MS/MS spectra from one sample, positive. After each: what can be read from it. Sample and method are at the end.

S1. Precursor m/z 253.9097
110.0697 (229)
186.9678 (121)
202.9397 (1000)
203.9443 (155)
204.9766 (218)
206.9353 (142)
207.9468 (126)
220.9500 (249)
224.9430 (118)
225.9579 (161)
No confident match or formula. Retention 13.4 min.

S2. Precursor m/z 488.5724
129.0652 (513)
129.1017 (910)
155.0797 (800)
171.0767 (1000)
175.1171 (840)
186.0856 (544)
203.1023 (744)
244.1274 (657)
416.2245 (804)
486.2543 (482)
Small ions: 129.1017 C6H13N2O+. Retention 2.1 min.

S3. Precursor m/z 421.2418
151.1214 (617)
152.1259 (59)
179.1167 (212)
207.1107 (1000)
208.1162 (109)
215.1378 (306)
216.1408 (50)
C21H33N4O5+; most likely C21H32N4O5 as [M+H]+. No structure assigned. Likely class: Carboxylic acids and derivatives. Confidence 0.83. Retention 6.3 min.
Peaks:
- 215.1378: C10H19N2O3+
- 207.1107: C11H15N2O2+
- 179.1167: C10H15N2O+
- 151.1214: C9H15N2+

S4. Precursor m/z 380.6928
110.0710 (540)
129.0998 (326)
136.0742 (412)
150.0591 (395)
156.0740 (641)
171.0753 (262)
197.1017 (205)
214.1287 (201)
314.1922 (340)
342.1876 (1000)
Unknown. Retention 3.0 min.

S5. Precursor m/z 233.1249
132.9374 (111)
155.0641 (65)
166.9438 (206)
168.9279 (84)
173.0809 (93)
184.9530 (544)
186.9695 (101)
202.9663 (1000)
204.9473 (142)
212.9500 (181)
Tentative composition C11H18N2NaO2+. Another ion of the same compound would help confirm this. Some main peaks are unassigned, so the spectrum may be mixed. Retention 0.7 min.

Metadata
Species: Staphylococcus aureus
Mass spectrometer: maXis
Strain: JE2
Method: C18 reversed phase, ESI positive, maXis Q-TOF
Medium: BHI liquid medium
Setting: anaerobic culture
Material: culture supernatant XAD16 extract
Treatment: monoculture
Dataset: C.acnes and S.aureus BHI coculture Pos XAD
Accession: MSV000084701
